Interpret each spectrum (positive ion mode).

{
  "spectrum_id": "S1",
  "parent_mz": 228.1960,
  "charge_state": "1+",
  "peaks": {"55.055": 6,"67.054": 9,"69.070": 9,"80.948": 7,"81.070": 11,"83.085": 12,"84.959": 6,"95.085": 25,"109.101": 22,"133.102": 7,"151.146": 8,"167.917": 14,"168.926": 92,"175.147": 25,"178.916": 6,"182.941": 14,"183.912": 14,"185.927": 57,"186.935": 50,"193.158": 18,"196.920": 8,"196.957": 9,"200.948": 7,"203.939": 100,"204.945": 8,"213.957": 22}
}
Tentative composition C13H26NO2+. This spectrum alone may not be enough to confirm it. Much of the strong signal is not assigned to this ion. The spectrum may be mixed. Retention time: 15.0 min. Energy setting: 32.

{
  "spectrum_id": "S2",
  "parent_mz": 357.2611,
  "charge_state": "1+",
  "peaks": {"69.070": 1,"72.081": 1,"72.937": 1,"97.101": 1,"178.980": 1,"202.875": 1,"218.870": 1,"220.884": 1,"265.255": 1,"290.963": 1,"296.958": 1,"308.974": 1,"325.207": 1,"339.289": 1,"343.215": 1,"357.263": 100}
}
Composition C18H38NaO5+; not identified further. This ion alone may not settle the call. Retention time: 14.9 min. Energy setting: 32.

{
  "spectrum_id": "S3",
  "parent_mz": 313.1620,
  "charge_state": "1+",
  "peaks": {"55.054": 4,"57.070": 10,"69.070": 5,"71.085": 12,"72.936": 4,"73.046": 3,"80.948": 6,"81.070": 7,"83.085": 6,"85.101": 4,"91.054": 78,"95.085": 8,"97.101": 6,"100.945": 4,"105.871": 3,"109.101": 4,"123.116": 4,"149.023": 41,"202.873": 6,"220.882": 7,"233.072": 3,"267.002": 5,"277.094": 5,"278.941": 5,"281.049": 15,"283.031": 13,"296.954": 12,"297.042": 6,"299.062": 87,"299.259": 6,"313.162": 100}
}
Fragments with one fitting formula: 97.101 C7H13+, 95.085 C7H11+, 91.054 C7H7+, 83.085 C6H11+, 81.070 C6H9+, 71.085 C5H11+, 69.070 C5H9+, 57.070 C4H9+. Commonly read as 91.054 (benzyl or tropylium), though other structures fit. The spectrum may be mixed. Retention time: 14.9 min. Energy setting: 32.

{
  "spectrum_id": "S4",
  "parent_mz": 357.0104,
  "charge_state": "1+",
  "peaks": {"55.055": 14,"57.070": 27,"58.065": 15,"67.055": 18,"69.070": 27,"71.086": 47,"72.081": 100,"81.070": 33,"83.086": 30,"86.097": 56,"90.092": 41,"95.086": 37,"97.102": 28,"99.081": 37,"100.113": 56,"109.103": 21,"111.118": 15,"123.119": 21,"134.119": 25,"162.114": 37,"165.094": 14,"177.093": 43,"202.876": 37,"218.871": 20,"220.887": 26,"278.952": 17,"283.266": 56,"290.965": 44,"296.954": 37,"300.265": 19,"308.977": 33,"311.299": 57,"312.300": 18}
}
Likely inorganic or metal-containing ion. A better scan would help confirm this. Estimated probability 0.78. The spectrum may be mixed. Retention time: 14.9 min. Energy setting: 32.

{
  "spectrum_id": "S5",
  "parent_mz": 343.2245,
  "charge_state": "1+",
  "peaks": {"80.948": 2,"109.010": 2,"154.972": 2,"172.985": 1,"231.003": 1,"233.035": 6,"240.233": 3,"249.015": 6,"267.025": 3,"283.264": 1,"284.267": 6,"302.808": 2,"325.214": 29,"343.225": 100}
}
Tentative composition C20H32NaO3+. Estimated probability 0.56. Retention time: 15.0 min. Energy setting: 32.
Fragment ions: 325.214 = C20H30NaO2+ (loss of H2O); 343.225 = precursor
Structure candidates for C20H32O3 [M+Na]+, most likely first: CC(C)=CCCC(=CCCC(C=O)=CCCC(C)=CCO)CO 0.09; Isonerylgeraniol-18-oic acid, CC(C)=CCCC(=CCCC(C)=CCCC(C)=CCO)C(=O)O 0.07; omega-hydroxygeranylgeranic acid, CC(=CCCC(C)=CCCC(C)=CCCC(C)=CC(=O)O)CO 0.04; CC(C)=CCCC(C)=CCCC(=CCCC(C)=CC(=O)O)CO 0.04; not listed 0.76

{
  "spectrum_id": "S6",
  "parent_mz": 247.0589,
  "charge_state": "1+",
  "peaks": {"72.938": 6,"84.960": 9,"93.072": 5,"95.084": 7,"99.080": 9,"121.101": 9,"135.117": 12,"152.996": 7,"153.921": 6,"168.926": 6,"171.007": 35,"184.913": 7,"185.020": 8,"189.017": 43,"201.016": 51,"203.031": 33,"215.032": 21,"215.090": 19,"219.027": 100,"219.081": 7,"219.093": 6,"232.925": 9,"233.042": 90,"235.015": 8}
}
Losses from the precursor: C2H4 to 219.027, CH4O to 215.032. Retention time: 14.9 min. Energy setting: 32.

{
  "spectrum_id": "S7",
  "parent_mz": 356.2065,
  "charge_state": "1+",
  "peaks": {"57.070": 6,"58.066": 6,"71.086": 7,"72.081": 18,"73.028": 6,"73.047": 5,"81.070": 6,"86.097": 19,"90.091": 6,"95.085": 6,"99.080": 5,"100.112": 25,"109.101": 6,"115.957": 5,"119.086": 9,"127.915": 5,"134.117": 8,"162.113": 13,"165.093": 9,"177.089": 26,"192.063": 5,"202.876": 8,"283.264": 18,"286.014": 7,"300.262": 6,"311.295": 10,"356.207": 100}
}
Tentative composition C18H30NO6+. This spectrum alone may not be enough to confirm it. Estimated probability 0.64. The spectrum may be mixed. Retention time: 15.0 min. Energy setting: 32.
Fragment ions: 57.070 = C4H9+; 71.086 = C5H11+; 73.028 = C3H5O2+; 81.070 = C6H9+; 95.085 = C7H11+; 99.080 = C6H11O+; 109.101 = C8H13+; 119.086 = C9H11+; 162.113 = C7H16NO3+ (loss of C11H14O3); 356.207 = precursor

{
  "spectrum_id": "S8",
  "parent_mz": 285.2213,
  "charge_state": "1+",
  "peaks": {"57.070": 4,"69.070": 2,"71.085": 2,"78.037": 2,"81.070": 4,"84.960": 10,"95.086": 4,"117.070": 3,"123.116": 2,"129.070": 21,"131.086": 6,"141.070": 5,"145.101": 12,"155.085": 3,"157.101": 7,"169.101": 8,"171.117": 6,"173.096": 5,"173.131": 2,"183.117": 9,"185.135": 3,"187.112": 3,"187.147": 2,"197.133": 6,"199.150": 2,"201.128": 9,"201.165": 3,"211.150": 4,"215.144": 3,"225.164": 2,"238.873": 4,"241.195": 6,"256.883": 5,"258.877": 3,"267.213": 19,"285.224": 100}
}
Fragments with one fitting formula: 171.117 C13H15+, 169.101 C13H13+, 157.101 C12H13+, 155.085 C12H11+, 145.101 C11H13+, 141.070 C11H9+, 131.086 C10H11+, 129.070 C10H9+, 123.116 C9H15+, 117.070 C9H9+, 95.086 C7H11+, 81.070 C6H9+, 71.085 C5H11+, 69.070 C5H9+, 57.070 C4H9+. Retention time: 14.9 min. Energy setting: 32.

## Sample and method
Organism or sample type: Homo sapiens
MS platform: Thermo Q Exactive HF-X Orbitrap
Preparation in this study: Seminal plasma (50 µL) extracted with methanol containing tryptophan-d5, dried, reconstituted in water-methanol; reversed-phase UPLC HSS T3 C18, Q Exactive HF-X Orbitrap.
Sample: material: seminal plasma; birth outcome: Live birth; clinical group: low semen quality; chromatography: Reversed phase; Acquity UPLC HSS T3 C18 (100 x 2.1mm, 1.8um); seminal quality: LSQ
Data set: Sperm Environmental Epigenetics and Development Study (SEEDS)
